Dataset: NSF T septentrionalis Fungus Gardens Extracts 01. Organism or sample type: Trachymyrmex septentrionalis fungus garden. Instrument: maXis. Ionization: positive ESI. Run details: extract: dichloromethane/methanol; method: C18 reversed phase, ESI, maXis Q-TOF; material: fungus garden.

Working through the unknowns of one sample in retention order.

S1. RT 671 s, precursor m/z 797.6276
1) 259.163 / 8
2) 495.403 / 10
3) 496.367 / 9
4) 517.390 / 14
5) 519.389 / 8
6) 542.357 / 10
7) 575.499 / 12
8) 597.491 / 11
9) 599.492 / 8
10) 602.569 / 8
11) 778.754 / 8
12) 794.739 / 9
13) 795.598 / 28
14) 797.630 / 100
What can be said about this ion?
Formula: undetermined. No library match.

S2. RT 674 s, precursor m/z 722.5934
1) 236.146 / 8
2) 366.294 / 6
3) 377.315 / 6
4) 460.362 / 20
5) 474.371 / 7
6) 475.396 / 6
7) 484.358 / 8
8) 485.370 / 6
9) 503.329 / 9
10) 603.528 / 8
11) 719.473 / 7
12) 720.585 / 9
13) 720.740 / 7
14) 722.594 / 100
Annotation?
Ion formula probably C43H80NO7+.

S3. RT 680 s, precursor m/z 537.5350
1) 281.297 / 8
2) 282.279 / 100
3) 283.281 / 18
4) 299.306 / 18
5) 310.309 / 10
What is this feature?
[M+H]+ of C34H68N2O2; a weak lead is N-[2-(hexadecanoylamino)ethyl]hexadecanamide, CCCCCCCCCCCCCCCC(=O)NCCNC(=O)CCCCCCCCCCCCCCC or something close to it. This scan alone may not settle the call. Estimated probability 0.70.
Ranked candidates for C34H68N2O2 [M+H]+: 70% N-[2-(hexadecanoylamino)ethyl]hexadecanamide, CCCCCCCCCCCCCCCC(=O)NCCNC(=O)CCCCCCCCCCCCCCC; 30% other
Assigned peaks: 310.309: C20H40NO+; 299.306: C18H39N2O+; 282.279: C18H36NO+

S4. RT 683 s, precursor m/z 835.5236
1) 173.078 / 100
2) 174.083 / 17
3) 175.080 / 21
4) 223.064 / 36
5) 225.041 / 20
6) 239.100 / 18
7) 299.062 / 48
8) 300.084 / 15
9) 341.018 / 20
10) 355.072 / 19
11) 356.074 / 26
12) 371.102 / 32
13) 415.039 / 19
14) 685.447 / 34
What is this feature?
Reads as siloxane background ion. This scan alone may not settle the call. Estimated probability 0.93.

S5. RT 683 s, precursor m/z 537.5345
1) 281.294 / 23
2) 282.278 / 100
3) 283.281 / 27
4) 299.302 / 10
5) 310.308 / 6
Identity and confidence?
Likely formula C34H68N2O2 ([M+H]+, ion C34H69N2O2+). This scan alone may not settle the call. Estimated probability 0.93.
Ranked candidates for C34H68N2O2 [M+H]+: 45% N-[2-(hexadecanoylamino)ethyl]hexadecanamide, CCCCCCCCCCCCCCCC(=O)NCCNC(=O)CCCCCCCCCCCCCCC; 55% other
Assigned peaks: 282.278: C18H36NO+; 281.294: C18H37N2+

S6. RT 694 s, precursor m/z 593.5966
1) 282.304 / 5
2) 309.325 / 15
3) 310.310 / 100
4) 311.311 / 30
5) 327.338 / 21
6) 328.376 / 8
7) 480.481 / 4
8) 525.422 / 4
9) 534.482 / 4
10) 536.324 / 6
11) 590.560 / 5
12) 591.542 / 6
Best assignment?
Likely formula C38H76N2O2 ([M+H]+, ion C38H77N2O2+). This scan alone may not settle the call. Estimated probability 0.74.
Ranked candidates for C38H76N2O2 [M+H]+: 41% CCCCCCCCCCCCCCCCCC(=O)NCCNC(=O)CCCCCCCCCCCCCCCCC; 7% CC(C)CCCCCCCCCCCCCCC(=O)NCCNC(=O)CCCCCCCCCCCCCCC(C)C; 52% other
Assigned peaks: 310.310: C20H40NO+; 309.325: C20H41N2+

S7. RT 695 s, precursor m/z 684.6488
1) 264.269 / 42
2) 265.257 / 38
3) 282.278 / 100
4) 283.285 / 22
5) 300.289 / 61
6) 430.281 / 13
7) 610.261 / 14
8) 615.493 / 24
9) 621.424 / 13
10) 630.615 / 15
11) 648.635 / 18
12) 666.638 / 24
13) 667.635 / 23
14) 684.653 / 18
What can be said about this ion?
Likely formula C42H85NO5 ([M+H]+, ion C42H86NO5+).

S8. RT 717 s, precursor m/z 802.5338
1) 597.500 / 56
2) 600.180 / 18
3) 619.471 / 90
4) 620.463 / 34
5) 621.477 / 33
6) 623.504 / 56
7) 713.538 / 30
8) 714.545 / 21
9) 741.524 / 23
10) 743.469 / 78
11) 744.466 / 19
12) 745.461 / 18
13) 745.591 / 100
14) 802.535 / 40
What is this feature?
Ion formula probably C44H78NNaO8P+. This scan alone may not settle the call.

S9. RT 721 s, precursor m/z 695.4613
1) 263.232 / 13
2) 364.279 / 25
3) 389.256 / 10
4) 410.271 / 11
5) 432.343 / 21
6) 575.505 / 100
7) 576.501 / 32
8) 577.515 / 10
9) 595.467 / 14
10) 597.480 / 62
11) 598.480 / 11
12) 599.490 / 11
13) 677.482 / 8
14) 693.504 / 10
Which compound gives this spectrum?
Ion formula C37H69NaO8P+; adduct and structure open.

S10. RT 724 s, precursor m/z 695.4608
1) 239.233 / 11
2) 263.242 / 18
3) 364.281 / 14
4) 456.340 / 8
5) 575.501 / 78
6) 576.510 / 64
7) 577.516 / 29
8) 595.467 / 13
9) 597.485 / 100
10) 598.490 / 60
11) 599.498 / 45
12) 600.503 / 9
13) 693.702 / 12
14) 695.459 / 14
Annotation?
Likely the lipid PA 34:2 (C37H69O8P, [M+Na]+). Estimated probability 0.84.
Assigned peaks: 695.459: precursor; 599.498: C37H68NaO4+ loss of HO4P; 598.490: C37H67NaO4+•; 597.485: C37H66NaO4+ loss of H3PO4; 575.501: C35H68NaO4+

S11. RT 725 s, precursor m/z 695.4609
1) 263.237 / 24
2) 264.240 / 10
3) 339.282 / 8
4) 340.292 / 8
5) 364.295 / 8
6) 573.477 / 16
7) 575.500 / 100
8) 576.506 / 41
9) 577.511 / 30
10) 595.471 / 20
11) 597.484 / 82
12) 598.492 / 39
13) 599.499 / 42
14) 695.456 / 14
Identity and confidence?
Likely formula C37H69O8P ([M+Na]+, ion C37H69NaO8P+). Likely class: Glycerophospholipids. Estimated probability 0.87.
Assigned peaks: 695.456: precursor; 599.499: C37H68NaO4+ loss of HO4P; 598.492: C37H67NaO4+•; 597.484: C37H66NaO4+ loss of H3PO4; 575.500: C35H68NaO4+; 263.237: C18H31O+

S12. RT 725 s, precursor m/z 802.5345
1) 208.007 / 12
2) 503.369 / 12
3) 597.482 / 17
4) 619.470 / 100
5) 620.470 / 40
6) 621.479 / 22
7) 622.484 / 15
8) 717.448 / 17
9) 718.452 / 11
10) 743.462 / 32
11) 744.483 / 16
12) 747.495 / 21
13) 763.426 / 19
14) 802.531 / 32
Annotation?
Likely the lipid PC 36:5 (C44H78NO8P, [M+Na]+). Estimated probability 0.74.
Assigned peaks: 802.531: precursor; 743.462: C41H69NaO8P+ loss of C3H9N; 718.452: C39H68NaO8P+•; 622.484: C40H64NO4+; 503.369: C29H52NaO5+

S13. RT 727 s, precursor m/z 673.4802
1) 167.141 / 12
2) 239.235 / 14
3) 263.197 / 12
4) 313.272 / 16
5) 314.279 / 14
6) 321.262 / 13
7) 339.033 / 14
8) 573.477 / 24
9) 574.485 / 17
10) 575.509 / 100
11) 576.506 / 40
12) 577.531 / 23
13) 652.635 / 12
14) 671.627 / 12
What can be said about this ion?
Ion formula C37H70O8P+; adduct and structure open.

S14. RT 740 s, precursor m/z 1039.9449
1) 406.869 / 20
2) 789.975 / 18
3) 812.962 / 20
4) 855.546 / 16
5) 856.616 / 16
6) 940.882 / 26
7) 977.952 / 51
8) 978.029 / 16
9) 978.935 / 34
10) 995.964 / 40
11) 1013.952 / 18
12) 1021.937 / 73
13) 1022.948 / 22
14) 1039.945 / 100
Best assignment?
Mass differences fit H2O to 1021.937. Formula: undetermined. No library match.
